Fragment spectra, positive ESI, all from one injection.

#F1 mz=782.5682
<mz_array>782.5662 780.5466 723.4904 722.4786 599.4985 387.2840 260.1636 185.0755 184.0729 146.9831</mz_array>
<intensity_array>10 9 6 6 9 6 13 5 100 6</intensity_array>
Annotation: Likely formula C44H80NO8P ([M+H]+, ion C44H81NO8P+). tR 709 s.
Assigned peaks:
- 782.5662 C44H81NO8P+ (precursor)
- 723.4904 C41H72O8P+
- 260.1636 C16H22NO2+
- 184.0729 C5H15NO4P+
- 146.9831 C4H4O4P+

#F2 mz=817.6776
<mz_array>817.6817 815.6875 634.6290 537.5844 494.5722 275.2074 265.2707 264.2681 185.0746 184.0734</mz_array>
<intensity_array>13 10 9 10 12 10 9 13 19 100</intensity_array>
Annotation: Probably PC O-38:2, C46H90NO7P, as [M+NH4]+. tR 776 s.
Assigned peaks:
- 817.6817 C46H94N2O7P+ (precursor)
- 634.6290 C45H80N+
- 264.2681 C18H34N+
- 184.0734 C5H15NO4P+

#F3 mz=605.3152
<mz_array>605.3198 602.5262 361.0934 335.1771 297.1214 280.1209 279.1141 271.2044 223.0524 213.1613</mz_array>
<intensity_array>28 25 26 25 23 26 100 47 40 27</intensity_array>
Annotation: Tentatively Bis (2,4-di-tert-butylphenyl) pentaerythritol diphosphite, CC(C)(C)c1ccc(OP2OCC3(CO2)COP(Oc2ccc(C(C)(C)C)cc2C(C)(C)C)OC3)c(C(C)(C)C)c1 (C33H50O6P2, [M+H]+). tR 686 s.

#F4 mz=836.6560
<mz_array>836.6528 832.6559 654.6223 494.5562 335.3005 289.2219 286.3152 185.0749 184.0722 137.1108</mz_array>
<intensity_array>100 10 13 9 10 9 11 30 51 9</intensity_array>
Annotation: Ion formula probably C49H91NO7P+. A better scan would help confirm this. tR 740 s.

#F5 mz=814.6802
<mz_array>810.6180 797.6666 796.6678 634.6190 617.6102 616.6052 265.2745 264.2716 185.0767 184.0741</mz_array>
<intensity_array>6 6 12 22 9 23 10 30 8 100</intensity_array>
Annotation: Neutral losses: H2O to 796.6678, C6H12O6 to 634.6190. tR 711 s.

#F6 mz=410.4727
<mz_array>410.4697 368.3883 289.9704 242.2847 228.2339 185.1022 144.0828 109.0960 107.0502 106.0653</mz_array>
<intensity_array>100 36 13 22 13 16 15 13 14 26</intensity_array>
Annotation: Ion formula probably C28H60N+. Some main peaks are unassigned, so the spectrum may be mixed. tR 720 s.

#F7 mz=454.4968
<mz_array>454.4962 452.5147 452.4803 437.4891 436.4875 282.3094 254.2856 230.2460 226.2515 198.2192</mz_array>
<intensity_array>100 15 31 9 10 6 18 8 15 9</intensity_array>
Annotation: Ion formula probably C30H64NO+. tR 696 s.

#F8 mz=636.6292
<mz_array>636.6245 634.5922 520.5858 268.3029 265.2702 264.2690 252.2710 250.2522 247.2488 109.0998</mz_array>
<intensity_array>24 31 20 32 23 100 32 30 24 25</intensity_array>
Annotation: Tentatively the lipid Cer 41:1;O2 (C41H81NO3, [M+H]+). Some main peaks are unassigned, so the spectrum may be mixed. tR 732 s.

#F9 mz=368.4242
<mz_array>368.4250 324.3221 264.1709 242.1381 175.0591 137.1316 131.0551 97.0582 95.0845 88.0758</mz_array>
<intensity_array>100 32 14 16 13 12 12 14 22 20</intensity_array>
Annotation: Ion formula probably C25H54N+. Some main peaks are unassigned, so the spectrum may be mixed. tR 778 s.

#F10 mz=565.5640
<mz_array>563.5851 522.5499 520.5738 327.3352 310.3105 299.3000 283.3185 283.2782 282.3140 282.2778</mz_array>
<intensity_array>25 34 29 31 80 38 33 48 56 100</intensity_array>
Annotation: Ion formula probably C36H73N2O2+. A better scan would help confirm this. tR 676 s.

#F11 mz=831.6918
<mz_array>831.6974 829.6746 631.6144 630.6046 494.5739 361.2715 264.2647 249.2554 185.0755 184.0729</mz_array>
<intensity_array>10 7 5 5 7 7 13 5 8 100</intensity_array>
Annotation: Ion formula probably C47H96N2O7P+. tR 731 s.
Assigned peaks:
- 831.6974 C47H96N2O7P+ (precursor)
- 184.0729 C5H15NO4P+

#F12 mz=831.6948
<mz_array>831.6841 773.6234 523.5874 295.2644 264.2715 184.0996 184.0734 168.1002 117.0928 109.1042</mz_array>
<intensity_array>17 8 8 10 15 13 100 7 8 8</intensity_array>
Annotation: Ion formula probably C47H96N2O7P+. tR 761 s.
Assigned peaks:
- 831.6841 C47H96N2O7P+ (precursor)
- 295.2644 C19H35O2+
- 184.0996 C12H12N2+•
- 184.0734 C5H15NO4P+

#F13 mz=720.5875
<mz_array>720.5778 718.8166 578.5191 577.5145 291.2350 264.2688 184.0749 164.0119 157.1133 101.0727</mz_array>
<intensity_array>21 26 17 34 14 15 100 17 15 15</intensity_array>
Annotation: Ion formula probably C40H83NO7P+. tR 719 s.

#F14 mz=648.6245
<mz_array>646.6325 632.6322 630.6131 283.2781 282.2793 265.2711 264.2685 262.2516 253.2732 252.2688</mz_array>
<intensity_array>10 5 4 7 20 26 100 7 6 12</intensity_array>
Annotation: Tentatively the lipid Cer 42:2;O2 (C42H81NO3, [M+H]+). tR 766 s.
Assigned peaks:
- 282.2793 C18H36NO+
- 264.2685 C18H34N+
- 262.2516 C18H32N+
- 252.2688 C17H34N+

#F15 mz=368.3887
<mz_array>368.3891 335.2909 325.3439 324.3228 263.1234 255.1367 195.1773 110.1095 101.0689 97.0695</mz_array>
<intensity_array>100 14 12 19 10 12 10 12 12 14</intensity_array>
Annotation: Ion formula probably C24H50NO+. tR 714 s.

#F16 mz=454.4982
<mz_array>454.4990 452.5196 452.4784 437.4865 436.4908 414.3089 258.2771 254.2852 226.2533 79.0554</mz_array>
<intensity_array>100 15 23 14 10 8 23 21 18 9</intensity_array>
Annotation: Ion formula probably C30H64NO+. tR 729 s.

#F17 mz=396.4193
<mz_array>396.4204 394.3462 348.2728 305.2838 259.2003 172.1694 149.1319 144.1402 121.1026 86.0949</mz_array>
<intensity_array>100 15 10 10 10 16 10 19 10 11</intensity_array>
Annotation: Ion formula probably C26H54NO+. A better scan would help confirm this. tR 698 s.

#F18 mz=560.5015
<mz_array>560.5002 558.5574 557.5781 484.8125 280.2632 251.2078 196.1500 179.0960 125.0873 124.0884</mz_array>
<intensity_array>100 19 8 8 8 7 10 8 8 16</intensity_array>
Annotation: Ion formula probably C34H67NNaO3+. This ion alone may not settle the call. tR 774 s.

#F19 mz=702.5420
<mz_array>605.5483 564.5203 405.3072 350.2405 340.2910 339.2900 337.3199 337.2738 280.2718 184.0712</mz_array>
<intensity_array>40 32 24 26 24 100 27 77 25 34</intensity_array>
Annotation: Probably PA O-36:3, C39H73O7P, as [M+NH4]+. tR 727 s.

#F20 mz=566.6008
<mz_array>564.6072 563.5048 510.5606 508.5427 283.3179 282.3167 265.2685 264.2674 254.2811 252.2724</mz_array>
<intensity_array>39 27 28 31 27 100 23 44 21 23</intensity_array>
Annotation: No annotation. tR 779 s.

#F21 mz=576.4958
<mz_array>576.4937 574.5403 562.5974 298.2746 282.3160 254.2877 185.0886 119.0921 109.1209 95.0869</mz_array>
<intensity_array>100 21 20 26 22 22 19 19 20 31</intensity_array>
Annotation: Ion formula probably C34H67NNaO4+. This ion alone may not settle the call. tR 733 s.

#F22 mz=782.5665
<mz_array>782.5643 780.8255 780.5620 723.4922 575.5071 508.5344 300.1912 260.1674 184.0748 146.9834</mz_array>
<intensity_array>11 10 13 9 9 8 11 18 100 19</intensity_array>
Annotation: Likely formula C44H80NO8P ([M+H]+, ion C44H81NO8P+). Class: Glycerophospholipids. tR 735 s.
Assigned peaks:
- 723.4922 C41H72O8P+
- 300.1912 C12H31NO5P+
- 184.0748 C12H10NO+
- 146.9834 C4H4O4P+

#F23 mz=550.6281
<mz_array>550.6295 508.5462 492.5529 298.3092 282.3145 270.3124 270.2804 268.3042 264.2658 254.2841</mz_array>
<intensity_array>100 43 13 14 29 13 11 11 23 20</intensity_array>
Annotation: Ion formula probably C38H80N+. tR 739 s.

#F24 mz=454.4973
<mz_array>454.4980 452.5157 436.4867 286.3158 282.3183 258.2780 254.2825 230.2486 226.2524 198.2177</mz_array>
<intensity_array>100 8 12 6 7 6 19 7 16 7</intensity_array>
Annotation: Ion formula probably C30H64NO+. tR 762 s.

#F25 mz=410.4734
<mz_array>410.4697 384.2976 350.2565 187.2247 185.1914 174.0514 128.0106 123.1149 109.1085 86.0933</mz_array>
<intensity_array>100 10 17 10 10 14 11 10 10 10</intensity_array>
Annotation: Ion formula probably C28H60N+. A better scan would help confirm this. tR 687 s.

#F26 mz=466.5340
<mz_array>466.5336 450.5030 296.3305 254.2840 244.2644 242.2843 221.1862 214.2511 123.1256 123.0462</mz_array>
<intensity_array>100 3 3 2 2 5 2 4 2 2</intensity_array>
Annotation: Ion formula probably C32H68N+. tR 699 s.

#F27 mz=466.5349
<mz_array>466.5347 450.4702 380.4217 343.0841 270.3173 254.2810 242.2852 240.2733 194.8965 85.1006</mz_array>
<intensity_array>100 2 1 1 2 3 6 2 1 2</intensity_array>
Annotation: Ion formula C32H68N+; adduct and structure open. tR 763 s.

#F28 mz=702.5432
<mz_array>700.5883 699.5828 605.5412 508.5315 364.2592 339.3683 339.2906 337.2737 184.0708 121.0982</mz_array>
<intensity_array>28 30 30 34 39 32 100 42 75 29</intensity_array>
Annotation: Ion formula probably C39H77NO7P+. tR 769 s.

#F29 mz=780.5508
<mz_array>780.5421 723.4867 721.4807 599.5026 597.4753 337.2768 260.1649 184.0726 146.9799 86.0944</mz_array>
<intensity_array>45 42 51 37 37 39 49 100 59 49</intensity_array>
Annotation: Tentatively the lipid PC 36:4;O (C44H80NO9P, [M+H-H2O]+). tR 696 s.
Assigned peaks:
- 723.4867 C40H70NO8P+•
- 721.4807 C41H70O8P+
- 599.5026 C39H67O4+
- 337.2768 C24H35N+•
- 260.1649 C16H22NO2+
- 184.0726 C5H15NO4P+

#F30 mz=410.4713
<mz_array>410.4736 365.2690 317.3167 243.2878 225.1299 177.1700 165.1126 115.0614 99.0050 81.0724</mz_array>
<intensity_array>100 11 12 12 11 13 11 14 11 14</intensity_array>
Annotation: Ion formula probably C28H60N+. Some main peaks are unassigned, so the spectrum may be mixed. tR 750 s.

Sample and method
Source given for the study: Pseudomonas aeruginosa group
Mass spectrometer: maXis
Sample metadata: setting: pH 8; material: sputum culture in artificial CF medium; health: cystic fibrosis
Data set: WinCF pH Experiments
